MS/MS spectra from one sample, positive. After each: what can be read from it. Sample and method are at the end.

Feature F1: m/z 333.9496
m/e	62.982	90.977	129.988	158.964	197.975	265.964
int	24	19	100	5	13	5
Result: Likely inorganic or metal-containing ion. Observed at 289 s.

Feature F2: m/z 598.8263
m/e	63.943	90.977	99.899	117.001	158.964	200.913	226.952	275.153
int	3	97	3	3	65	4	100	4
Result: Likely inorganic or metal-containing ion. Observed at 297 s.

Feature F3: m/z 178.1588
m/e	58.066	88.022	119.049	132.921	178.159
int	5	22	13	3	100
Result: Tentative composition C12H20N+. A better scan would help confirm this. Observed at 280 s.

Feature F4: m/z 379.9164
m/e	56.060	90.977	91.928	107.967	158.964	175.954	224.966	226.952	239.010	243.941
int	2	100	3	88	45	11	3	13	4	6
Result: Likely inorganic or metal-containing ion. Observed at 310 s.

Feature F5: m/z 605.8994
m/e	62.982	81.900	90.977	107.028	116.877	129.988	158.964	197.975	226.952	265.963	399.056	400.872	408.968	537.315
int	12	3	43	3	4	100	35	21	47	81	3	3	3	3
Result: Likely inorganic or metal-containing ion. Observed at 314 s.

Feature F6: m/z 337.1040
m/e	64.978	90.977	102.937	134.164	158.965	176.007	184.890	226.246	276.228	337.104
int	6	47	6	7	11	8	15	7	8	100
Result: Composition C18H18NaO5+; not identified further. Another ion of the same compound would help confirm this. Observed at 294 s.

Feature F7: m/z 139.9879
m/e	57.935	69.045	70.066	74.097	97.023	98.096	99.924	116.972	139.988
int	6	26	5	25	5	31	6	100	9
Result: Likely inorganic or metal-containing ion. Observed at 312 s.

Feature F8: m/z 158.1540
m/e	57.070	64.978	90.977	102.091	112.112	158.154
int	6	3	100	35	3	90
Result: C9H20NO+; most likely C9H19NO as [M+H]+. No structure assigned. Observed at 297 s.

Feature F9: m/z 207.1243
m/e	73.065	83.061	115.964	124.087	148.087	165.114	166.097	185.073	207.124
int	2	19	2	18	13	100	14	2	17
ann	-	C4H7N2+ (C6H8N2O lost)	-	C6H10N3+ (C4H5NO lost)	C8H10N3+ (C2H5NO lost)	C8H13N4+ (C2H2O lost)	C8H12N3O+ (C2H3N lost)	-	C10H15N4O+ precursor
Result: C10H15N4O+; most likely C10H14N4O as [M+H]+. No structure assigned. Observed at 298 s.

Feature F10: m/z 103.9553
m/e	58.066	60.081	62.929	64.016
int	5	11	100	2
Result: Unknown. Observed at 281 s.

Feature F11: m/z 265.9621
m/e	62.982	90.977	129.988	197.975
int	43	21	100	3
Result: Likely inorganic or metal-containing ion. Observed at 296 s.

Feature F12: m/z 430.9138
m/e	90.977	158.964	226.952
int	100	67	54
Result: Reads as salt cluster ion (C6H6O12Na7+). Observed at 305 s.

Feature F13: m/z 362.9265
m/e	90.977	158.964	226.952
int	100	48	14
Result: Reads as salt cluster ion (C5H5O10Na6+). Observed at 287 s.

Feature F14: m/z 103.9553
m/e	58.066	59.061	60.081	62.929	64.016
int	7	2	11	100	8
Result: Unassigned. Observed at 313 s.

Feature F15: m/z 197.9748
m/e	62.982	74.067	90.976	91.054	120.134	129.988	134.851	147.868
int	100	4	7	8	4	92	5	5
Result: Likely inorganic or metal-containing ion. A better scan would help confirm this. Observed at 317 s.

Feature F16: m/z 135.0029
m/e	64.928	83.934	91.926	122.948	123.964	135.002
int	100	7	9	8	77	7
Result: Likely inorganic or metal-containing ion. Observed at 325 s.

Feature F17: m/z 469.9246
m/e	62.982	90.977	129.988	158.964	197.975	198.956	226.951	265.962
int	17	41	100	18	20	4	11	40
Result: Likely inorganic or metal-containing ion. Observed at 322 s.

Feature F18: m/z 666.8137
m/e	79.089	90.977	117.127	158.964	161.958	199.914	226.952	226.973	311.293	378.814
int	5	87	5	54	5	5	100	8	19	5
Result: Likely inorganic or metal-containing ion. Observed at 318 s.

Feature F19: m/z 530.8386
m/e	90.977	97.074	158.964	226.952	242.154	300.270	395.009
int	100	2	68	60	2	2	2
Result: Reads as salt cluster ion (C5H9O12Cl2Na7K+). Observed at 282 s.

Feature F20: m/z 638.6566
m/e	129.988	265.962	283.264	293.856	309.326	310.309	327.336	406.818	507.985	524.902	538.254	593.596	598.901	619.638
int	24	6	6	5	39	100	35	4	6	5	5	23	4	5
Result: Ranked ion formulas (unconfirmed): C40H84N3O2+ 0.18. Observed at 322 s.

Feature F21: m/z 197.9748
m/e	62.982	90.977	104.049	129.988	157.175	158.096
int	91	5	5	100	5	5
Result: Likely inorganic or metal-containing ion. A better scan would help confirm this. Observed at 278 s.

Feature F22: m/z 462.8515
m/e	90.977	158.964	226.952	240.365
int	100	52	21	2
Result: Reads as salt cluster ion (C4H8O10Cl2Na6K+). Observed at 289 s.

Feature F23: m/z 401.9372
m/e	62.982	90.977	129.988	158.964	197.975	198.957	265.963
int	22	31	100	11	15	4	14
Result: Likely inorganic or metal-containing ion. Observed at 307 s.

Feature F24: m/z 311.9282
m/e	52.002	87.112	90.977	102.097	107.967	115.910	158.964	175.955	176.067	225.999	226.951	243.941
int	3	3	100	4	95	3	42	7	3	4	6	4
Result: Likely inorganic or metal-containing ion. Observed at 285 s.

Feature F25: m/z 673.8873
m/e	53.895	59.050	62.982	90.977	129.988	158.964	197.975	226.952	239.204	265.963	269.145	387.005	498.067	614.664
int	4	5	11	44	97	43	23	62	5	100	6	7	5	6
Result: Likely inorganic or metal-containing ion. Observed at 285 s.

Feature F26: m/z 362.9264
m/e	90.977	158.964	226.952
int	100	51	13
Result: Reads as salt cluster ion (C5H5O10Na6+). Observed at 302 s.

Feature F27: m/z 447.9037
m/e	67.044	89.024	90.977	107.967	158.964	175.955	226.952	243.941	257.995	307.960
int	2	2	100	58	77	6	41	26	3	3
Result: Likely inorganic or metal-containing ion. Observed at 323 s.

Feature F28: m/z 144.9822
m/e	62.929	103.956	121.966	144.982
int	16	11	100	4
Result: Likely inorganic or metal-containing ion. Observed at 318 s.

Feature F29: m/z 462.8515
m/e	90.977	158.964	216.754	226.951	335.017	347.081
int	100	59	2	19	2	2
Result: Reads as salt cluster ion (C4H8O10Cl2Na6K+). Observed at 319 s.
